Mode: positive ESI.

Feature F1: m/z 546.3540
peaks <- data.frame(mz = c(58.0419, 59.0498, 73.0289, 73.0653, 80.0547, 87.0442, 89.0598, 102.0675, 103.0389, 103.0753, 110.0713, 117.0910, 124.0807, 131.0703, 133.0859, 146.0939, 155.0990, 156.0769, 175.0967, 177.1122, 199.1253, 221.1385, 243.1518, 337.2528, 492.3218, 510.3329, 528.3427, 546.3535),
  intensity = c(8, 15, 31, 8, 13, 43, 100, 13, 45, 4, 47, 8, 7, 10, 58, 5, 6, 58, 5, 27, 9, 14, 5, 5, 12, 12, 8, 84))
[M+H]+ of C30H47N3O6; a weak lead is CC(CCC(=O)O)C1CCC2C3C(O)CC4CC(NC(Cc5cnc[nH]5)C(=O)O)CCC4(C)C3CC(O)C12C or something close to it. Confidence 0.52. The spectrum may be mixed. Observed at 10.0 min. Energy setting: 30.
Structure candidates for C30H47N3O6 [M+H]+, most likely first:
- CC(CCC(=O)O)C1CCC2C3C(O)CC4CC(NC(Cc5cnc[nH]5)C(=O)O)CCC4(C)C3CC(O)C12C (11%)
- His-CA, CC(CCC(=O)NC(Cc1cnc[nH]1)C(=O)O)C1CCC2C3C(O)CC4CC(O)CCC4(C)C3CC(O)C12C (4%)
- something else (85%)
Annotated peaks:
- 59.0498 = C3H7O+
- 73.0289 = C3H5O2+
- 73.0653 = C4H9O+
- 87.0442 = C4H7O2+
- 103.0389 = C4H7O3+
- 103.0753 = C5H11O2+
- 110.0713 = C5H8N3+
- 117.0910 = C6H13O2+
- 131.0703 = C6H11O3+
- 156.0769 = C6H10N3O2+
- 175.0967 = C8H15O4+
- 337.2528 = C24H33O+
- 492.3218 = C30H42N3O3+ (3 H2O lost)
- 510.3329 = C30H44N3O4+ (2 H2O lost)
- 528.3427 = C30H46N3O5+ (H2O lost)
- 546.3535 = C30H48N3O6+ (precursor)

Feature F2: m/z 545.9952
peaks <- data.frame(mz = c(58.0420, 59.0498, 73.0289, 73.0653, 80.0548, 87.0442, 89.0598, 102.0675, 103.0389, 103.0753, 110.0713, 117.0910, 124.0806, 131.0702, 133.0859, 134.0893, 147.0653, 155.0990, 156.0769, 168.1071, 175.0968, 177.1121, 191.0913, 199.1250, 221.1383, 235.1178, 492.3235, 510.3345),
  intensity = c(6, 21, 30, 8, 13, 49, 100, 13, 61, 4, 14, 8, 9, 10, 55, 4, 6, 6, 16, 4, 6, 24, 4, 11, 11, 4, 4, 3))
Fragments with one fitting formula: 156.0769 C6H10N3O2+, 117.0910 C6H13O2+, 110.0713 C5H8N3+, 103.0389 C4H7O3+, 89.0598 C4H9O2+, 87.0442 C4H7O2+, 73.0653 C4H9O+, 73.0289 C3H5O2+, 59.0498 C3H7O+. Possible markers: 89.0598 (polyethylene glycol unit). Formula: undetermined. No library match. The spectrum may be mixed. Observed at 10.0 min. Energy setting: 30.

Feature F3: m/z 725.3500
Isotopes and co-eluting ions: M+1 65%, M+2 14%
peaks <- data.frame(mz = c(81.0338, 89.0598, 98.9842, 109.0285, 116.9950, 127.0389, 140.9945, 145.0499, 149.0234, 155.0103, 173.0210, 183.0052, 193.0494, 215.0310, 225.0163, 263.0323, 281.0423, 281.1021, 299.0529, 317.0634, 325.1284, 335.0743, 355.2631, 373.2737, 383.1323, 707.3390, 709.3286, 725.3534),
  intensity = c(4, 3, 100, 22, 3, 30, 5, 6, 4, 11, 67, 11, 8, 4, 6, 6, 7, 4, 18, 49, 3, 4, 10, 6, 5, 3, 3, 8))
Tentative formulas, best first: C33H58O15P+ (score 0.57, explains 100%); C38H54NaO12+ (score 0.31, explains 100%). If right, neutral C33H57O15P, [M+H]+. If C33H58O15P+: peaks explained: 373.2737 C24H37O3+, 355.2631 C24H35O2+, 317.0634 C9H18O10P+, 299.0529 C9H16O9P+, 281.0423 C9H14O8P+, 263.0323 C9H12O7P+, 225.0163 C6H10O7P+, 193.0494 C10H9O4+, 183.0052 C4H8O6P+, 173.0210 C3H10O6P+, 155.0103 C3H8O5P+, 149.0234 C8H5O3+, 145.0499 C6H9O4+, 140.9945 C2H6O5P+, 127.0389 C6H7O3+, 109.0285 C6H5O2+, 98.9842 H4O4P+. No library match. Observed at 10.0 min. Energy setting: 30.

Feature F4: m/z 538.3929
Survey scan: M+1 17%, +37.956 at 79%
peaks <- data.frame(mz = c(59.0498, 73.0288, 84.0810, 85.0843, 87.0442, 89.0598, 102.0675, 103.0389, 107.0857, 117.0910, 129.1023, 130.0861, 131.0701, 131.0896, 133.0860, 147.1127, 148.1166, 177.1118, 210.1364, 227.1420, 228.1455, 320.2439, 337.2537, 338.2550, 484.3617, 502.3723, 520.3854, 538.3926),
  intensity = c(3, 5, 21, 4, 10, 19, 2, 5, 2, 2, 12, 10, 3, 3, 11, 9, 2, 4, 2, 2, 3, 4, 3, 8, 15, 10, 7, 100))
Likely Lys-CA, CC(CCC(=O)NC(CCCCN)C(=O)O)C1CCC2C3C(O)CC4CC(O)CCC4(C)C3CC(O)C12C or a close isomer (C30H52N2O6, [M+H]+). Likely class: Steroids and steroid derivatives. The selected precursor is its M+1 isotope peak. Confidence 0.88. Observed at 10.1 min. Energy setting: 30.

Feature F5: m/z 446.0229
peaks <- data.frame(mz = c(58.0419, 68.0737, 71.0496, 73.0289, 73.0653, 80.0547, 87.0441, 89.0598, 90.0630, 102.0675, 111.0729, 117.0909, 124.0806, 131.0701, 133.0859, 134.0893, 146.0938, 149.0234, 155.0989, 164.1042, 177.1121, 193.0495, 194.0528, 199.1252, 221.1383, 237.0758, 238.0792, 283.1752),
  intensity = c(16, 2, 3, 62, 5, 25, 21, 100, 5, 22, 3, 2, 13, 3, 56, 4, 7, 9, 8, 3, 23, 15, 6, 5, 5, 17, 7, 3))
Fragments with one fitting formula: 89.0598 C4H9O2+, 87.0441 C4H7O2+, 73.0653 C4H9O+, 73.0289 C3H5O2+. Possible markers: 89.0598 (polyethylene glycol unit). Formula: undetermined. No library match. The spectrum may be mixed. Observed at 10.1 min. Energy setting: 30.

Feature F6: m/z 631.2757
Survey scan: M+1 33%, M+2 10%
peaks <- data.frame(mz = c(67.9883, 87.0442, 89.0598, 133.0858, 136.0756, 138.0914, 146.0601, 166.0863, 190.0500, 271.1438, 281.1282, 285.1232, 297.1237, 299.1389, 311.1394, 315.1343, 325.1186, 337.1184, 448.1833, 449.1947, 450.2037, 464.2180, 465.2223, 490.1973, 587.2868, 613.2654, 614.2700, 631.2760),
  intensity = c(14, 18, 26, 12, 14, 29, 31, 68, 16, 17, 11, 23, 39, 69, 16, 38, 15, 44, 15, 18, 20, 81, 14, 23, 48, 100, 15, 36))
[M+H]+ of C34H38N4O8; a weak lead is Brassica napus non-fluorescent chlorophyll catabolite 3, C=CC1=C(C)C(Cc2[nH]c(C3c4[nH]c(Cc5[nH]c(C=O)c(C)c5CCO)c(C)c4C(=O)C3C(=O)O)c(CCC(=O)O)c2C)NC1=O or something close to it. Likely class: Tetrapyrroles and derivatives. Confidence 0.50. Observed at 10.1 min. Energy setting: 30.
Structure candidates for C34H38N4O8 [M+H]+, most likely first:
- Brassica napus non-fluorescent chlorophyll catabolite 3, C=CC1=C(C)C(Cc2[nH]c(C3c4[nH]c(Cc5[nH]c(C=O)c(C)c5CCO)c(C)c4C(=O)C3C(=O)O)c(CCC(=O)O)c2C)NC1=O (42%)
- something else (58%)
Annotated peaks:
- 67.9883 = C3O2+•
- 87.0442 = C4H7O2+
- 136.0756 = C8H10NO+
- 138.0914 = C8H12NO+
- 146.0601 = C9H8NO+
- 166.0863 = C9H12NO2+
- 190.0500 = C10H8NO3+
- 271.1438 = C16H19N2O2+
- 281.1282 = C17H17N2O2+
- 285.1232 = C16H17N2O3+
- 297.1237 = C17H17N2O3+
- 299.1389 = C17H19N2O3+
- 311.1394 = C18H19N2O3+
- 315.1343 = C17H19N2O4+
- 325.1186 = C18H17N2O4+
- 337.1184 = C19H17N2O4+
- 448.1833 = C22H28N2O8+•
- 450.2037 = C25H28N3O5+ (C9H11NO3 lost)
- 464.2180 = C26H30N3O5+ (C8H9NO3 lost)
- 490.1973 = C27H28N3O6+ (C7H11NO2 lost)
- 587.2868 = C33H39N4O6+ (CO2 lost)
- 613.2654 = C34H37N4O7+ (H2O lost)
- 631.2760 = C34H39N4O8+ (precursor)

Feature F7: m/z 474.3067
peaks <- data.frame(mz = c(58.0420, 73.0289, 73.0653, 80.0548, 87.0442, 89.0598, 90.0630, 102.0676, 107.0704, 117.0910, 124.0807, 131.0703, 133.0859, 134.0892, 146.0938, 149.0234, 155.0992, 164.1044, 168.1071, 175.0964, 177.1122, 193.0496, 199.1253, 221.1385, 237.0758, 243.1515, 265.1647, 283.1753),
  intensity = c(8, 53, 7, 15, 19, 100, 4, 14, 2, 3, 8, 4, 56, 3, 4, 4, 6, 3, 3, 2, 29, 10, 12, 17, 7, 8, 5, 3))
Fragments with one fitting formula: 89.0598 C4H9O2+, 87.0442 C4H7O2+, 73.0653 C4H9O+, 73.0289 C3H5O2+. Possible markers: 89.0598 (polyethylene glycol unit). Tentative formulas, best first: C24H44NO8+ (score 0.49, explains 77%). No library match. The spectrum may be mixed. Observed at 10.2 min. Energy setting: 30.

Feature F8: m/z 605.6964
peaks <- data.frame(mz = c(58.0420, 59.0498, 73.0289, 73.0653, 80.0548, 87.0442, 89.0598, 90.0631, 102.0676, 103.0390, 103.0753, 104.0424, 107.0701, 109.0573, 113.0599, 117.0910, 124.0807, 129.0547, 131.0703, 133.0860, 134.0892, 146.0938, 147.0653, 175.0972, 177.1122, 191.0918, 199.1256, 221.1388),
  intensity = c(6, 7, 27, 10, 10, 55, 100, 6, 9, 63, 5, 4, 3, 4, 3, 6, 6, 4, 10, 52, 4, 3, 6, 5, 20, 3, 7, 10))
Fragments with one fitting formula: 131.0703 C6H11O3+, 117.0910 C6H13O2+, 103.0390 C4H7O3+, 89.0598 C4H9O2+, 87.0442 C4H7O2+, 73.0653 C4H9O+, 73.0289 C3H5O2+, 59.0498 C3H7O+. Possible markers: 89.0598 (polyethylene glycol unit). Formula: undetermined. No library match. The spectrum may be mixed. Observed at 10.2 min. Energy setting: 30.

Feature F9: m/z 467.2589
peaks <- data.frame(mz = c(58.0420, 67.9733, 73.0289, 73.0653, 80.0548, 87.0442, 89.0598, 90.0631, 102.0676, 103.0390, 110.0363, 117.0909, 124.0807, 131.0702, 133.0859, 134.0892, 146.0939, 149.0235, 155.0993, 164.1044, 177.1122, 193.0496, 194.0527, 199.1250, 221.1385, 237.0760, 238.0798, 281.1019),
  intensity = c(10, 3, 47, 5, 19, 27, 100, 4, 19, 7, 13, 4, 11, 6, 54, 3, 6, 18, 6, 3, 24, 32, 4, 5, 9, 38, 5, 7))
Fragments with one fitting formula: 103.0390 C4H7O3+, 89.0598 C4H9O2+, 87.0442 C4H7O2+, 73.0289 C3H5O2+. Possible markers: 89.0598 (polyethylene glycol unit). Tentative formulas, best first: C22H44O6PS+ (score 0.15, explains 88%); C20H39N2O10+ (score 0.09, explains 83%). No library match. The spectrum may be mixed. Observed at 10.3 min. Energy setting: 30.

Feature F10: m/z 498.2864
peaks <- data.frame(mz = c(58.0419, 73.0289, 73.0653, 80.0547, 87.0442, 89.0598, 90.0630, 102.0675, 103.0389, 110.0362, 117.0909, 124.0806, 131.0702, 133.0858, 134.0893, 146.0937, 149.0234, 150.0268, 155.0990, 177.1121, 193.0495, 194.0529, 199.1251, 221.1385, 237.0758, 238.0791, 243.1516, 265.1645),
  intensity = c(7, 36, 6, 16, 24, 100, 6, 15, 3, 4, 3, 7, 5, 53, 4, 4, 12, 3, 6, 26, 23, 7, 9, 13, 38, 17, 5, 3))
Fragments with one fitting formula: 89.0598 C4H9O2+, 87.0442 C4H7O2+, 73.0653 C4H9O+, 73.0289 C3H5O2+. Possible markers: 89.0598 (polyethylene glycol unit). Formula: undetermined. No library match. The spectrum may be mixed. Observed at 10.3 min. Energy setting: 30.

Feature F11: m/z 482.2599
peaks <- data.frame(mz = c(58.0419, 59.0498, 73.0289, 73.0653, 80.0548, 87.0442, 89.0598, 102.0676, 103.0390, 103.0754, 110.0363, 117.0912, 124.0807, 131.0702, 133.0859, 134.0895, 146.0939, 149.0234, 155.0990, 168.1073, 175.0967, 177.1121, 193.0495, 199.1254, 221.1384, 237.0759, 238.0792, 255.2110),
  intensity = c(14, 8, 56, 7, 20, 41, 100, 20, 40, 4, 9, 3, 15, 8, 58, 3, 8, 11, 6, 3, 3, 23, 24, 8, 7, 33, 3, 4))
Tentative composition C21H40NO11+. The call may need more than this one scan. Confidence 0.64. The spectrum may be mixed. Observed at 10.4 min. Energy setting: 30.
Annotated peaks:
- 59.0498 = C3H7O+
- 73.0289 = C3H5O2+
- 73.0653 = C4H9O+
- 87.0442 = C4H7O2+
- 89.0598 = C4H9O2+
- 103.0390 = C4H7O3+
- 103.0754 = C5H11O2+
- 131.0702 = C6H11O3+
- 149.0234 = C8H5O3+
- 177.1121 = C8H17O4+
- 193.0495 = C10H9O4+
- 221.1384 = C10H21O5+
- 237.0759 = C12H13O5+

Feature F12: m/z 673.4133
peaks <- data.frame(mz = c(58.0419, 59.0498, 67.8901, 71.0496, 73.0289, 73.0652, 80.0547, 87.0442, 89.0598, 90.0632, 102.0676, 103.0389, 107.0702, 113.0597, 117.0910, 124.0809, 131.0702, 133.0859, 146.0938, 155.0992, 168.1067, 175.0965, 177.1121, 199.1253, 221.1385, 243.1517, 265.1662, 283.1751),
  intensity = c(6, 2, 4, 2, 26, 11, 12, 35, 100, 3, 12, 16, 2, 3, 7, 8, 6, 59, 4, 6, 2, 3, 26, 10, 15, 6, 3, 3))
Fragments with one fitting formula: 103.0389 C4H7O3+, 89.0598 C4H9O2+, 87.0442 C4H7O2+, 73.0652 C4H9O+, 73.0289 C3H5O2+. Possible markers: 89.0598 (polyethylene glycol unit). Formula: undetermined. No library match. The spectrum may be mixed. Observed at 10.4 min. Energy setting: 30.

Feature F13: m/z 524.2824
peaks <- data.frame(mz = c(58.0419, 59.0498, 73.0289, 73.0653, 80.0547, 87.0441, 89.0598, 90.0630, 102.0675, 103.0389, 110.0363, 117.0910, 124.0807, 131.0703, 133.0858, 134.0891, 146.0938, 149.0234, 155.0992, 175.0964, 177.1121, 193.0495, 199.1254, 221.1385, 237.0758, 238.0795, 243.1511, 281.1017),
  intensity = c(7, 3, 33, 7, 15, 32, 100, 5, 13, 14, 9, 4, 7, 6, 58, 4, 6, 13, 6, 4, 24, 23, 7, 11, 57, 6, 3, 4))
Fragments with one fitting formula: 131.0703 C6H11O3+, 103.0389 C4H7O3+, 89.0598 C4H9O2+, 87.0441 C4H7O2+, 73.0653 C4H9O+, 73.0289 C3H5O2+. Possible markers: 89.0598 (polyethylene glycol unit). Formula: undetermined. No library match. The spectrum may be mixed. Observed at 10.5 min. Energy setting: 30.

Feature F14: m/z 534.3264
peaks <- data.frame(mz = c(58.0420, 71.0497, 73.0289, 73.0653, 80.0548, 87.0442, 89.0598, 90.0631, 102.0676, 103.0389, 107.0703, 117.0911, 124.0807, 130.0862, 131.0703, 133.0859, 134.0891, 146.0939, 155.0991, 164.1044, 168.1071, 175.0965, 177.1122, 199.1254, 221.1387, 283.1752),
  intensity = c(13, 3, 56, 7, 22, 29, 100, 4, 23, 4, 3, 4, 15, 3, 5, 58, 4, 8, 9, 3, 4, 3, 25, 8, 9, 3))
Fragments with one fitting formula: 89.0598 C4H9O2+, 87.0442 C4H7O2+, 73.0653 C4H9O+, 73.0289 C3H5O2+. Possible markers: 89.0598 (polyethylene glycol unit). Formula: undetermined. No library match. The spectrum may be mixed. Observed at 10.5 min. Energy setting: 30.

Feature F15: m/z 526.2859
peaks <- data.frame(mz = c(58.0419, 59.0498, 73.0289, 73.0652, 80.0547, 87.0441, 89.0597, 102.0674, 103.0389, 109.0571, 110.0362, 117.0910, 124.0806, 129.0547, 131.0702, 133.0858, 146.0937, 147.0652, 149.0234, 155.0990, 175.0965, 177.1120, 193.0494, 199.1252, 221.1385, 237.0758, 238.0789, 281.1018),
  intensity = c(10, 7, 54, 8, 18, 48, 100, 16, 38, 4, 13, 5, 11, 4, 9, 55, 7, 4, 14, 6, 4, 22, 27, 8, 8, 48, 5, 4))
Tentative formulas, best first: C23H44NO12+ (score 0.76, explains 89%). If right, neutral C23H40O12, [M+NH4]+. If C23H44NO12+: main product ions: 281.1018 C14H17O6+, 237.0758 C12H13O5+, 221.1385 C10H21O5+, 193.0494 C10H9O4+, 177.1120 C8H17O4+, 175.0965 C8H15O4+, 149.0234 C8H5O3+, 131.0702 C6H11O3+, 117.0910 C6H13O2+, 103.0389 C4H7O3+, 89.0597 C4H9O2+, 87.0441 C4H7O2+, 73.0652 C4H9O+, 73.0289 C3H5O2+, 59.0498 C3H7O+. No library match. The spectrum may be mixed. Observed at 10.5 min. Energy setting: 30.

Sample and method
MS platform: Thermo Scientific Q Exactive Plus
